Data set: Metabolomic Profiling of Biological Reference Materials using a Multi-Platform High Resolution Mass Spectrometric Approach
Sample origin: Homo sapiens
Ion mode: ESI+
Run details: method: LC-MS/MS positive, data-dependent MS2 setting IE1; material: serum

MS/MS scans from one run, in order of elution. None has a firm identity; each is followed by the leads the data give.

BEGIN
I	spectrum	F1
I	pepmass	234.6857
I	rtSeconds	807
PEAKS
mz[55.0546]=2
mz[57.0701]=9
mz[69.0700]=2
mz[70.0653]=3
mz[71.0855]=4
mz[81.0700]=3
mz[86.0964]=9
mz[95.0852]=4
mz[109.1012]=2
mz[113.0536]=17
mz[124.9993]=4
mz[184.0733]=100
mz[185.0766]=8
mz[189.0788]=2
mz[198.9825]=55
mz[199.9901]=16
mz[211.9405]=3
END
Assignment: No confident formula. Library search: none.

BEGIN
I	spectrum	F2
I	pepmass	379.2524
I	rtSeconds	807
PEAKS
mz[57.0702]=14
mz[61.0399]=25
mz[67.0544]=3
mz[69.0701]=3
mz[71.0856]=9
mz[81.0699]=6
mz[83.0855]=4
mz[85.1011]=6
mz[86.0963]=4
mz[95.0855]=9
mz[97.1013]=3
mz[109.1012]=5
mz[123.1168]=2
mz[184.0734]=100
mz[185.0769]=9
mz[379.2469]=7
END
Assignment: Small ions: 109.1012 C8H13+, 95.0855 C7H11+, 85.1011 C6H13+, 81.0699 C6H9+, 71.0856 C5H11+, 57.0702 C4H9+. No confident formula. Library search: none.

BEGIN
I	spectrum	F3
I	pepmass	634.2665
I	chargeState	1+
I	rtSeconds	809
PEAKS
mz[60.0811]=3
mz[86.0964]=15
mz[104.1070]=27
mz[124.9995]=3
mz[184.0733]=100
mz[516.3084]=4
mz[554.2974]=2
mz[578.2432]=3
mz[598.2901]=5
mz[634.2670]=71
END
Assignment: Small ions: 104.1070 C5H14NO+, 86.0964 C5H12N+. Possible markers: 104.1070 (choline). No confident formula. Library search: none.

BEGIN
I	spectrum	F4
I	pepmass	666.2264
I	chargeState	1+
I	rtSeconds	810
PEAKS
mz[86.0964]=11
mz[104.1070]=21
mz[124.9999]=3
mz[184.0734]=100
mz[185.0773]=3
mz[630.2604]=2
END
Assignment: Small ions: 104.1070 C5H14NO+, 86.0964 C5H12N+. Possible markers: 104.1070 (choline). No confident formula. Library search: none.

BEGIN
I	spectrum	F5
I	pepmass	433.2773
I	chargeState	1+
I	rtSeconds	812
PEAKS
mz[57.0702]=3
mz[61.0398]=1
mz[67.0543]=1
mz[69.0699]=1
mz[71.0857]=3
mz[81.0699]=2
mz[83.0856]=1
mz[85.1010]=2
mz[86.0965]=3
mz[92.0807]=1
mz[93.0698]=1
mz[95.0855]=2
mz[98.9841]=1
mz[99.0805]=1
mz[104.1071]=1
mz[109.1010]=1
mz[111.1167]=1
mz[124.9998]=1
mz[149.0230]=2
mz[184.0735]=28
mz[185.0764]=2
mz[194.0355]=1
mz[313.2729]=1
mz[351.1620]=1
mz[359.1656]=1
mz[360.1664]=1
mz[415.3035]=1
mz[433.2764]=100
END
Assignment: Small ions: 95.0855 C7H11+, 86.0965 C5H12N+, 85.1010 C6H13+, 81.0699 C6H9+, 71.0857 C5H11+, 57.0702 C4H9+. No confident formula. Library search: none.

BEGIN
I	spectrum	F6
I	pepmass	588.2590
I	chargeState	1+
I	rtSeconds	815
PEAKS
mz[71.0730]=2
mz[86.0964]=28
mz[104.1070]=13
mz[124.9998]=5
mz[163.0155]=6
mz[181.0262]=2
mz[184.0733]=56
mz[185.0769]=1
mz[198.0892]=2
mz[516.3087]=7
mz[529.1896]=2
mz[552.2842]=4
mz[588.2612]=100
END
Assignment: Small ions: 104.1070 C5H14NO+, 86.0964 C5H12N+. Possible markers: 104.1070 (choline). No confident formula. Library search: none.

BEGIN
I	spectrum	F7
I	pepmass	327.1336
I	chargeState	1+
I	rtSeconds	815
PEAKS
mz[91.0541]=11 C7H7+
mz[118.0651]=4
mz[120.0808]=38 C8H10N+
mz[134.0600]=7 C8H8NO+
mz[146.0602]=3
mz[166.0866]=3
mz[180.0655]=5 C9H10NO3+
mz[208.1119]=2
mz[220.1119]=4 C16H14N+
mz[248.1072]=3
mz[253.1335]=4
mz[281.1283]=100 C17H17N2O2+ (CH2O2 lost)
mz[327.1339]=2 C18H19N2O4+ precursor
END
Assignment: Tentatively (2-(hydroxyimino)-3-phenylpropanoyl)-phenylalanine, O=C(NC(Cc1ccccc1)C(=O)O)C(Cc1ccccc1)=NO (C18H18N2O4, [M+H]+). Class: Carboxylic acids and derivatives.
Possible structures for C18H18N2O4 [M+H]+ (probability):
  (2-(hydroxyimino)-3-phenylpropanoyl)-phenylalanine, O=C(NC(Cc1ccccc1)C(=O)O)C(Cc1ccccc1)=NO 67%
  none of these 33%

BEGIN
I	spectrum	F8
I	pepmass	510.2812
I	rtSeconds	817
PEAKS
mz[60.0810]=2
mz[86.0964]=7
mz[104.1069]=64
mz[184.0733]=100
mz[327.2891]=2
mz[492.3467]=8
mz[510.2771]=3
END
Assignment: Small ions: 104.1069 C5H14NO+, 86.0964 C5H12N+. Possible markers: 104.1069 (choline). Formula candidates: C23H45NO9P+, score 0.32. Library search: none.
